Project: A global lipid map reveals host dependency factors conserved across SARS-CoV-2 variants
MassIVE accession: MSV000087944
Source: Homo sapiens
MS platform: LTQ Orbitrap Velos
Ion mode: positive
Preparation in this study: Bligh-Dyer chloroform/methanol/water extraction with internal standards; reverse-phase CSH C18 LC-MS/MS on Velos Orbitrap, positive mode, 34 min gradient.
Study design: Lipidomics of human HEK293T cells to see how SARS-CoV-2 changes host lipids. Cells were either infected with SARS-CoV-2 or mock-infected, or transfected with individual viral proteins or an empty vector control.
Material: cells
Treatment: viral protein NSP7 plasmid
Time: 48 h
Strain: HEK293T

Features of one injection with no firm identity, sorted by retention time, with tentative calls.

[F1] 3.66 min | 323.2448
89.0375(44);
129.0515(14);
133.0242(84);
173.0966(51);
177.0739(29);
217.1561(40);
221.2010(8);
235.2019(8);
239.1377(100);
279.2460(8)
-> Ion formula C16H35O6+; adduct and structure open. This scan alone may not settle the call. Much of the strong signal is not assigned to this ion.

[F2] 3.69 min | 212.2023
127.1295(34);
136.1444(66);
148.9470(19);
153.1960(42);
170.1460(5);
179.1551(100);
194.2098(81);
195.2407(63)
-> Ion formula probably C13H26NO+. Much of the strong signal is not assigned to this ion.

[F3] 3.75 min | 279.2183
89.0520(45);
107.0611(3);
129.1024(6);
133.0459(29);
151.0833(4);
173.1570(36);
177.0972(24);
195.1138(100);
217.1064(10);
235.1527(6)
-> Ion formula C14H31O5+; adduct and structure open. This scan alone may not settle the call. Much of the strong signal is not assigned to this ion.

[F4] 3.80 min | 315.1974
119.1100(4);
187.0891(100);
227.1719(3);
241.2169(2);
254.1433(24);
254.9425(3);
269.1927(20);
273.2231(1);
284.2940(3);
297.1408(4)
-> Ion formula C20H27O3+; adduct and structure open. This scan alone may not settle the call. Much of the strong signal is not assigned to this ion.

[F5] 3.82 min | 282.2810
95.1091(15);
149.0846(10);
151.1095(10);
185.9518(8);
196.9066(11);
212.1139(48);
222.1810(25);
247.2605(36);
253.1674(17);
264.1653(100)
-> Ion formula C18H36NO+; adduct and structure open. This scan alone may not settle the call. Much of the strong signal is not assigned to this ion.

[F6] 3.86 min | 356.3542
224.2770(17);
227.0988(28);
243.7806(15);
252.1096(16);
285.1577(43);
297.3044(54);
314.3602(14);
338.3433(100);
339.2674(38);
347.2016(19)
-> Likely formula C22H45NO2 ([M+H]+, ion C22H46NO2+). Much of the strong signal is not assigned to this ion.

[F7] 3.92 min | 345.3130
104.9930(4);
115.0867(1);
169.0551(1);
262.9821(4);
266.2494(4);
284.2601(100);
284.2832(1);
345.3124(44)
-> Ion formula probably C19H41N2O3+.
Ranked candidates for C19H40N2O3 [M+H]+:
- C[N+](C)([O-])CCCNC(=O)CCCCCCCCCCCCCO (in silico) 0.13
- none of these 0.87
Annotated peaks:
- 284.2601 = C17H34NO2+ (C2H7NO lost)
- 345.3124 = C19H41N2O3+ precursor

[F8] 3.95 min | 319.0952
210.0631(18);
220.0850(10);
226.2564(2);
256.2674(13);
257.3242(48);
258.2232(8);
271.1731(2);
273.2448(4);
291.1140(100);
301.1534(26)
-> Ion formula probably C16H19N2OS2+. This scan alone may not settle the call. Much of the strong signal is not assigned to this ion.

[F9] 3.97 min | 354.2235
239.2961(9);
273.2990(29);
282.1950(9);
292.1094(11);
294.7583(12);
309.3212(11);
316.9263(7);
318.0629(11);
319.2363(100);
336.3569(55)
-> Ion formula probably C26H28N+. This scan alone may not settle the call. Much of the strong signal is not assigned to this ion.

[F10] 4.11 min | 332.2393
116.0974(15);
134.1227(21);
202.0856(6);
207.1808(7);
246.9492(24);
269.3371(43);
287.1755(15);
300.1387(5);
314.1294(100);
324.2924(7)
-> Ion formula probably C24H30N+. This scan alone may not settle the call. Much of the strong signal is not assigned to this ion.

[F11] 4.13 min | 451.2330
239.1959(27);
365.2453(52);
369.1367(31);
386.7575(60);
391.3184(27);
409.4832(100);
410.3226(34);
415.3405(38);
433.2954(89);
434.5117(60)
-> Ion formula probably C22H36NaO8+. Another ion of the same compound would help confirm this. Much of the strong signal is not assigned to this ion.

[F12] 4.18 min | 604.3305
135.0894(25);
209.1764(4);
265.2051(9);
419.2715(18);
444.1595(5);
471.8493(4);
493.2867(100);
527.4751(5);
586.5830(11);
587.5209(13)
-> Ion formula C36H46NO7+; adduct and structure open. This scan alone may not settle the call.
Annotated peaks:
- 493.2867 = C30H39NO5+•

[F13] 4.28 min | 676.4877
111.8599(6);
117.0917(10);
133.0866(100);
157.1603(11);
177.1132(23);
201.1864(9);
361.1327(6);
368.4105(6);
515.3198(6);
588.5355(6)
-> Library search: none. No confident formula. Small ions: 133.0866 C6H13O3+, 117.0917 C6H13O2+.

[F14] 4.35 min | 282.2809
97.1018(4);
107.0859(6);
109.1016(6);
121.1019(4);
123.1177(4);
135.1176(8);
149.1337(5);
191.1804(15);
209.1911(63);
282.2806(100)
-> Ion formula probably C18H36NO+.
Annotated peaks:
- 97.1018 = C7H13+
- 107.0859 = C8H11+
- 109.1016 = C8H13+
- 121.1019 = C9H13+
- 123.1177 = C9H15+
- 135.1176 = C10H15+
- 149.1337 = C11H17+
- 209.1911 = C14H25O+ (C4H11N lost)
- 282.2806 = C18H36NO+ precursor

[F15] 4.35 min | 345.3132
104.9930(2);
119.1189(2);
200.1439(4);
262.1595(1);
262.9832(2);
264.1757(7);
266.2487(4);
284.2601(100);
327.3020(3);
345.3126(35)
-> Ion formula probably C19H41N2O3+.
Ranked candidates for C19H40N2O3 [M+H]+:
- C[N+](C)([O-])CCCNC(=O)CCCCCCCCCCCCCO (in silico) 0.13
- none of these 0.87
Annotated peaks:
- 284.2601 = C17H34NO2+ (C2H7NO lost)
- 345.3126 = C19H41N2O3+ precursor

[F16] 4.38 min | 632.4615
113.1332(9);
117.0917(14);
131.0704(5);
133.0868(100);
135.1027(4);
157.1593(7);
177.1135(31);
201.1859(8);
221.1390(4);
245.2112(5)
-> [M+NH4]+ of C30H62O12; best candidate, uncertain: CCCCCCCCOCCOCCOCCOCCOCCOCCOCCOCCOCCOCCOCCO. Class: Organooxygen compounds.
Ranked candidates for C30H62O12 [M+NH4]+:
- CCCCCCCCOCCOCCOCCOCCOCCOCCOCCOCCOCCOCCOCCO 0.65
- none of these 0.35
Annotated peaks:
- 113.1332 = C8H17+
- 117.0917 = C6H13O2+
- 131.0704 = C6H11O3+
- 133.0868 = C6H13O3+
- 135.1027 = C6H15O3+
- 157.1593 = C10H21O+
- 177.1135 = C8H17O4+
- 201.1859 = C12H25O2+

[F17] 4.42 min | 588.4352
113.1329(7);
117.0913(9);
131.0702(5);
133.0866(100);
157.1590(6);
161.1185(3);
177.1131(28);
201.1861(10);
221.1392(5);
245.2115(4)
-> [M+NH4]+ of C28H58O11; best candidate, uncertain: CCCCCCCCOCCOCCOCCOCCOCCOCCOCCOCCOCCOCCO. Class: Organooxygen compounds.
Ranked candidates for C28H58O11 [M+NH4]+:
- CCCCCCCCOCCOCCOCCOCCOCCOCCOCCOCCOCCOCCO 0.60
- CCCCC(CC)COCCOCCOCCOCCOCCOCCOCCOCCOCCOCCO 0.05
- none of these 0.35
Annotated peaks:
- 113.1329 = C8H17+
- 117.0913 = C6H13O2+
- 131.0702 = C6H11O3+
- 133.0866 = C6H13O3+
- 157.1590 = C10H21O+
- 177.1131 = C8H17O4+
- 201.1861 = C12H25O2+
- 221.1392 = C10H21O5+

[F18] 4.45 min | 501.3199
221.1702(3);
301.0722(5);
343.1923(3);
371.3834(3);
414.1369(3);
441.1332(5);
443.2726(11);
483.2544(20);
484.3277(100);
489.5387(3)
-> Ion formula probably C25H45N2O8+. Another ion of the same compound would help confirm this. Much of the strong signal is not assigned to this ion.

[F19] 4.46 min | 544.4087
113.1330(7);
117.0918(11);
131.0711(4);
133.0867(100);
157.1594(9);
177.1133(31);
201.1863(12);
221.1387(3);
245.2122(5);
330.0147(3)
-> [M+NH4]+ of C26H54O10; best candidate, uncertain: CCCCCCCCOCCOCCOCCOCCOCCOCCOCCOCCOCCO. Class: Organooxygen compounds.
Ranked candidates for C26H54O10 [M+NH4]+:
- CCCCCCCCOCCOCCOCCOCCOCCOCCOCCOCCOCCO 0.55
- CCCCC(CC)COCCOCCOCCOCCOCCOCCOCCOCCOCCO 0.06
- none of these 0.39
Annotated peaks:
- 113.1330 = C8H17+
- 117.0918 = C6H13O2+
- 131.0711 = C6H11O3+
- 133.0867 = C6H13O3+
- 157.1594 = C10H21O+
- 177.1133 = C8H17O4+
- 201.1863 = C12H25O2+
- 245.2122 = C14H29O3+

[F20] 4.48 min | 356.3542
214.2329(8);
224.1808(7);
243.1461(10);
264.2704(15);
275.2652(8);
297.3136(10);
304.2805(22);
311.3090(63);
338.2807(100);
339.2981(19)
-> Ion formula probably C22H46NO2+. Much of the strong signal is not assigned to this ion.

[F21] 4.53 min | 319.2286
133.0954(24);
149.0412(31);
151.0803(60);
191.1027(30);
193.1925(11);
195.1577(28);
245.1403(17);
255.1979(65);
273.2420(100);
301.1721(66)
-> Ion formula probably C20H31O3+. Much of the strong signal is not assigned to this ion.

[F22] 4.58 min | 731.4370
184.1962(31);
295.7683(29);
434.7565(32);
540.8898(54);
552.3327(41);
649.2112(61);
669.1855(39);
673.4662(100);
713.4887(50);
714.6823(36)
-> Ion formula probably C36H63N2O13+. Another ion of the same compound would help confirm this. Much of the strong signal is not assigned to this ion.

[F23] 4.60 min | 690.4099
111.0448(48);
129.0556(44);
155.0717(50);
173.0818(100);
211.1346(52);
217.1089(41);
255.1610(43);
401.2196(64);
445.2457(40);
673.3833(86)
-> Likely formula C34H56O13 ([M+NH4]+, ion C34H60NO13+).
Annotated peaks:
- 111.0448 = C6H7O2+
- 129.0556 = C6H9O3+
- 155.0717 = C8H11O3+
- 173.0818 = C8H13O4+
- 211.1346 = C12H19O3+
- 217.1089 = C10H17O5+
- 255.1610 = C14H23O4+
- 401.2196 = C20H33O8+
- 445.2457 = C22H37O9+
- 673.3833 = C34H57O13+ (NH3 lost)

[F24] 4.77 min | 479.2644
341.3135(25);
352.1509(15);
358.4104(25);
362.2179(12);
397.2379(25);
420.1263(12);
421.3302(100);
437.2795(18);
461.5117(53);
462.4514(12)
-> Ion formula C24H40NaO8+; adduct and structure open. Another ion of the same compound would help confirm this.

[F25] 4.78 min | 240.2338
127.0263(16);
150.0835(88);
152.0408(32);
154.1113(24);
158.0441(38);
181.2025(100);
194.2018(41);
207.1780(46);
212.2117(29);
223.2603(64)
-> Ion formula probably C15H30NO+. This scan alone may not settle the call. Much of the strong signal is not assigned to this ion.

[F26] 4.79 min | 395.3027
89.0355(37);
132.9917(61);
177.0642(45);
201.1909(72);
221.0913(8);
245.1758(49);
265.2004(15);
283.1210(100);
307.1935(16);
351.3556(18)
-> Ion formula probably C20H43O7+. This scan alone may not settle the call. Much of the strong signal is not assigned to this ion.

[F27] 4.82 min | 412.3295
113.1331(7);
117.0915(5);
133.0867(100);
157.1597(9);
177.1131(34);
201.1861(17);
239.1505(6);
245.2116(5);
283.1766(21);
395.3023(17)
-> [M+NH4]+ of C20H42O7; best candidate, uncertain: CCCCCCCCOCCOCCOCCOCCOCCOCCO. Class: Organooxygen compounds.
Ranked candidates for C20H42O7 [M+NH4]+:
- CCCCCCCCOCCOCCOCCOCCOCCOCCO 0.54
- none of these 0.46
Annotated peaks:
- 113.1331 = C8H17+
- 117.0915 = C6H13O2+
- 133.0867 = C6H13O3+
- 157.1597 = C10H21O+
- 177.1131 = C8H17O4+
- 201.1861 = C12H25O2+
- 239.1505 = C10H23O6+
- 283.1766 = C12H27O7+
- 395.3023 = C20H43O7+ (NH3 lost)

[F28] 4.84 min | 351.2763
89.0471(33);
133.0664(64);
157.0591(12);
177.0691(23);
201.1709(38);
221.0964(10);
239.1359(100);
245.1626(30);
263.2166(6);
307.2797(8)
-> Ion formula C18H39O6+; adduct and structure open. This scan alone may not settle the call. Much of the strong signal is not assigned to this ion.

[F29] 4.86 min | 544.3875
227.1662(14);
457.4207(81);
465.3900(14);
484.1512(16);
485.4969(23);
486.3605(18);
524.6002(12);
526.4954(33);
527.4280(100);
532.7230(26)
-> Ion formula probably C29H54NO8+. This scan alone may not settle the call. Much of the strong signal is not assigned to this ion.

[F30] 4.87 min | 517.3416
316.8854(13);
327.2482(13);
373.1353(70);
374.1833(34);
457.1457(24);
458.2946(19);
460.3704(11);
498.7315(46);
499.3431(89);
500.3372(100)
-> Ion formula probably C28H45N4O5+. This scan alone may not settle the call. Much of the strong signal is not assigned to this ion.
